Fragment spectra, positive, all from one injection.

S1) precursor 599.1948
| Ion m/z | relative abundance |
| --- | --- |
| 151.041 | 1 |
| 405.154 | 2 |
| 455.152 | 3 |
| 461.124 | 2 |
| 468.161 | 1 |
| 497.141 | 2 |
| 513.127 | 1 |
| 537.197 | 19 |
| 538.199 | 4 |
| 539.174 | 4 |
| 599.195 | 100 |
Ion C25H36NaO15+, likely [M+Na]+ of C25H36O15; structure open. Elutes at 3.6 min.

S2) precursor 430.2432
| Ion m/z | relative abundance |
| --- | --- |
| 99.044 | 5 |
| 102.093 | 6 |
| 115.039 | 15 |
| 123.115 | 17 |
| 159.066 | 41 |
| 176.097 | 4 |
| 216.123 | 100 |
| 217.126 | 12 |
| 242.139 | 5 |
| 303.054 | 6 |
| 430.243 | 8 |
Likely COC(=O)CCC(=O)OCCN1C(C)(C)CC(OC(=O)CCC(=O)OC)CC1(C)C (C21H35NO8, [M+H]+). Likely class: Carboxylic acids and derivatives. Elutes at 3.9 min.
Peaks: 430.243: C21H36NO8+ precursor | 242.139: C12H20NO4+ (C9H16O4 lost) | 216.123: C10H18NO4+ | 159.066: C7H11O4+ | 115.039: C5H7O3+ | 99.044: C5H7O2+
Candidates for C21H35NO8 [M+H]+, with the chance of each: COC(=O)CCC(=O)OCCN1C(C)(C)CC(OC(=O)CCC(=O)OC)CC1(C)C (0.78) | other (0.22)

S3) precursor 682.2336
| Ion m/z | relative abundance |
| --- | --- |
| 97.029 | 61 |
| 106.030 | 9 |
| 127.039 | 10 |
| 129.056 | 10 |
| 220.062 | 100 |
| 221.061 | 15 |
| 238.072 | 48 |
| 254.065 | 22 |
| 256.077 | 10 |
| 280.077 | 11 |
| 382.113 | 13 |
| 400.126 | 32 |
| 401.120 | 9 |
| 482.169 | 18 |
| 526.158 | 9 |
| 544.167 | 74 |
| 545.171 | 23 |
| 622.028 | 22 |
Ion C31H40NO16+, likely [M+H]+ of C31H39NO16; structure open. Elutes at 4.0 min.

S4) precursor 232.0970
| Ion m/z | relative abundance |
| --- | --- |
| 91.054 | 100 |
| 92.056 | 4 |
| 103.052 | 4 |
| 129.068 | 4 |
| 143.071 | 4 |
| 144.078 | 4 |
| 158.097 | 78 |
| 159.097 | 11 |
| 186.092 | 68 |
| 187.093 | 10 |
Ion C13H14NO3+, likely [M+H]+ of C13H13NO3; structure open. Elutes at 4.0 min.
Peaks: 186.092: C12H12NO+ (CH2O2 lost) | 158.097: C11H12N+ (C2H2O3 lost) | 143.071: C7H11O3+ (C6H3N lost) | 91.054: C7H7+ (C6H7NO3 lost)
Candidates for C13H13NO3 [M+H]+, with the chance of each: O=C(O)C(Cc1ccccc1)N1CC=CC1=O (in silico) (0.09) | O=C(O)C1CCC(=O)N1C=Cc1ccccc1 (in silico) (0.04) | 1-benzyl-3-oxa-8-azabicyclo[3.2.1]octane-2,4-dione, O=C1OC(=O)C2(Cc3ccccc3)CCC1N2 (0.04) | other (0.83)

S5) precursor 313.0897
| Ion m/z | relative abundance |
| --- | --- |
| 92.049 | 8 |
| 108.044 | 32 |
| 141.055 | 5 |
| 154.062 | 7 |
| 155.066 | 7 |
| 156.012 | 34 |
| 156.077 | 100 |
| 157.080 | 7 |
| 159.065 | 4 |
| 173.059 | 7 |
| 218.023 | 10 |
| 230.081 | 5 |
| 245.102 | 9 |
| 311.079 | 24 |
Ion C12H18NaO8+, likely [M+Na]+ of C12H18O8; structure open. A better scan would help confirm this. Elutes at 4.3 min.
Peaks: 245.102: C11H17O6+ (CHNaO2 lost) | 159.065: C7H11O4+ (C5H7NaO4 lost) | 141.055: C7H9O3+ (C5H9NaO5 lost)
Candidates for C12H18O8 [M+Na]+, with the chance of each: 2-(3-acetyloxypropanoyloxy)ethyl 3-acetyloxypropanoate, CC(=O)OCCC(=O)OCCOC(=O)CCOC(C)=O (0.10) | COC(=O)CCC(=O)OCCOC(=O)CCC(=O)OC (0.08) | other (0.82)

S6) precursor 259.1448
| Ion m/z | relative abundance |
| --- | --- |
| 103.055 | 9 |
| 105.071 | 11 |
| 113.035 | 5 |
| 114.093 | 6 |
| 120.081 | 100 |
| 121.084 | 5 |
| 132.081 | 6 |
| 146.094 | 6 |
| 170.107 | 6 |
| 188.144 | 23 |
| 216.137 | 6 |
Small ions: 132.081 C9H10N+, 120.081 C8H10N+, 103.055 C8H7+. Ranked ion formulas (unconfirmed): C15H19N2O2+ 0.39. Elutes at 4.4 min.

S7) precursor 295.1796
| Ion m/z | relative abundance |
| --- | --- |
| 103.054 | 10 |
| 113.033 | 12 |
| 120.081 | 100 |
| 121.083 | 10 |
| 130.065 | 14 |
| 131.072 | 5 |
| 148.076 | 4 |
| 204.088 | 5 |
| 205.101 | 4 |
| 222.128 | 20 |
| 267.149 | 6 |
Small ions: 130.065 C9H8N+, 120.081 C8H10N+, 103.054 C8H7+. Ranked ion formulas (unconfirmed): C11H27N4O3S+ 0.38. Elutes at 4.6 min.

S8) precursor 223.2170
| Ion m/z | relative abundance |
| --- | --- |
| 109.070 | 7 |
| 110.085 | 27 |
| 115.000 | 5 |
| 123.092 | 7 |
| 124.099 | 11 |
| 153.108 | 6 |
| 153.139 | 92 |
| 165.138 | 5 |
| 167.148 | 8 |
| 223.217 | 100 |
Ion C14H27N2+, likely [M+H]+ of C14H26N2; structure open. Elutes at 4.9 min.
Peaks: 223.217: C14H27N2+ precursor | 165.138: C10H17N2+ (C4H10 lost) | 153.139: C9H17N2+ (C5H10 lost) | 123.092: C7H11N2+ (C7H16 lost)

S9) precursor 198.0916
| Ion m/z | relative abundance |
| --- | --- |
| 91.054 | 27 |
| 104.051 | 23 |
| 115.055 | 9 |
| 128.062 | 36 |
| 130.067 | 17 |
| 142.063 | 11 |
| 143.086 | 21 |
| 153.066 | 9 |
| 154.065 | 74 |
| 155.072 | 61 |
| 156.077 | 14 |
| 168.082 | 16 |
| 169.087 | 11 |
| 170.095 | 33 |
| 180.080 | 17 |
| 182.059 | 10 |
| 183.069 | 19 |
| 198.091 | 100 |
Composition C13H12NO+; not identified further. A better scan would help confirm this. Elutes at 5.7 min.

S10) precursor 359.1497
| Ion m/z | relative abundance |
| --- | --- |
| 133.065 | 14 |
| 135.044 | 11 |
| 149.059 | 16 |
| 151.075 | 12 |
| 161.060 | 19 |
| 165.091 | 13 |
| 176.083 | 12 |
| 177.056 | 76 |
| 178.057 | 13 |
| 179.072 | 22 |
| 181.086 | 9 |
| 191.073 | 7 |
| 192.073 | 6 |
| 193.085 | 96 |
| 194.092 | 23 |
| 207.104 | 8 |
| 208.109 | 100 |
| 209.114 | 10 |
Ion C20H23O6+, likely [M+H]+ of C20H22O6; structure open. Elutes at 6.3 min.
Peaks: 208.109: C12H16O3+• | 193.085: C11H13O3+ (C9H10O3 lost) | 181.086: C10H13O3+ (C10H10O3 lost) | 177.056: C10H9O3+ (C10H14O3 lost) | 176.083: C11H12O2+• | 165.091: C10H13O2+ (C10H10O4 lost) | 161.060: C10H9O2+ (C10H14O4 lost) | 151.075: C9H11O2+ | 149.059: C9H9O2+ | 135.044: C8H7O2+ | 133.065: C9H9O+
Candidates for C20H22O6 [M+H]+, with the chance of each: COc1cc(C2Oc3cc(C(C)=O)ccc3OC2C)cc(OC)c1OC (in silico) (0.15) | other (0.85)

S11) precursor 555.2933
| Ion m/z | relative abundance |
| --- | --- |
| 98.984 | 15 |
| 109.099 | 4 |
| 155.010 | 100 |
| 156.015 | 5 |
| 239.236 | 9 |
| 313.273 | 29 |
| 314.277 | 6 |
Probably LPI 16:0, C25H49O12P, as [M+H-H2O]+. Elutes at 6.8 min.
Peaks: 313.273: C19H37O3+ | 155.010: C3H8O5P+ | 98.984: H4O4P+

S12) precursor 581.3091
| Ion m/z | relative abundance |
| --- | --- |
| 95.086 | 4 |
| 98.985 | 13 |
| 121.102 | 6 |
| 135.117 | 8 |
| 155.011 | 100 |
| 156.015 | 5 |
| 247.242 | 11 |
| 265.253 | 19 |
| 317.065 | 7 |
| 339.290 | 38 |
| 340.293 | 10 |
Tentatively the lipid LPI 18:1 (C27H51O12P, [M+H-H2O]+). Elutes at 6.9 min.
Peaks: 339.290: C21H39O3+ | 265.253: C18H33O+ | 247.242: C18H31+ | 155.011: C3H8O5P+ | 135.117: C10H15+ | 121.102: C9H13+ | 98.985: H4O4P+ | 95.086: C7H11+

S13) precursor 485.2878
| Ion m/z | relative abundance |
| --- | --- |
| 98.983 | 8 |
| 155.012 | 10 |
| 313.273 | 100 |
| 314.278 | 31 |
Probably LPG 16:0, C22H45O9P, as [M+H]+. Another ion of the same compound would help confirm this. Elutes at 7.1 min.
Peaks: 313.273: C19H37O3+ (C3H9O6P lost)

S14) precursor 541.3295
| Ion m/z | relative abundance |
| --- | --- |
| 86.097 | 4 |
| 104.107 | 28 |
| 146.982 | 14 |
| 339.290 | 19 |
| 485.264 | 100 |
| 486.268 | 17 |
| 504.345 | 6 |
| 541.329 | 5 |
Best ion formula, uncertain: C29H50O7P+. Another ion of the same compound would help confirm this. Elutes at 7.2 min.

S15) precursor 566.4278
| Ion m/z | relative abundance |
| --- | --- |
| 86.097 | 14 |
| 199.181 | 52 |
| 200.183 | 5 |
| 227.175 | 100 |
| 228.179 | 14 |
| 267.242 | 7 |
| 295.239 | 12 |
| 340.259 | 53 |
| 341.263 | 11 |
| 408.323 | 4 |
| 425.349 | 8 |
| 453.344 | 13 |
Tentatively Viscumamide, CCC(C)C1NC(=O)C(CC(C)C)NC(=O)C(C(C)CC)NC(=O)C(CC(C)C)NC(=O)C(CC(C)C)NC1=O or a related isomer (C30H55N5O5, [M+H]+). Likely class: Carboxylic acids and derivatives. Elutes at 7.2 min.
Peaks: 453.344: C24H45N4O4+ (C6H11NO lost) | 425.349: C23H45N4O3+ (C7H11NO2 lost) | 408.323: C23H42N3O3+ (C7H14N2O2 lost) | 340.259: C18H34N3O3+ | 295.239: C17H31N2O2+ | 227.175: C12H23N2O2+ | 199.181: C11H23N2O+ | 86.097: C5H12N+
Candidates for C30H55N5O5 [M+H]+, with the chance of each: CC(C)CC1NC(=O)C(CC(C)C)NC(=O)C(CC(C)C)NC(=O)C(CC(C)C)NC(=O)C(CC(C)C)NC1=O (0.19) | Viscumamide, CCC(C)C1NC(=O)C(CC(C)C)NC(=O)C(C(C)CC)NC(=O)C(CC(C)C)NC(=O)C(CC(C)C)NC1=O (0.13) | Clavatustide C, CCC(C)C1NC(=O)C(CC(C)C)NC(=O)C(CC(C)C)NC(=O)C(CC(C)C)NC(=O)C(C(C)CC)NC1=O (0.07) | Cyclo-(L-Ile-Leu-Leu-Leu-Leu), CCC(C)C1NC(=O)C(CC(C)C)NC(=O)C(CC(C)C)NC(=O)C(CC(C)C)NC(=O)C(CC(C)C)NC1=O (0.07) | other (0.54)

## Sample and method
Source given for the study: food metagenome
Instrument: maXis
Study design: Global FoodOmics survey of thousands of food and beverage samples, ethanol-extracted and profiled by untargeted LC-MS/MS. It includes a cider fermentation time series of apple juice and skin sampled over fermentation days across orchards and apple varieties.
Material: food
Extract: ethanol-water
Method: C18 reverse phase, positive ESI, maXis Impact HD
Dataset: GFOP - Food - Plate1-26;28
Repository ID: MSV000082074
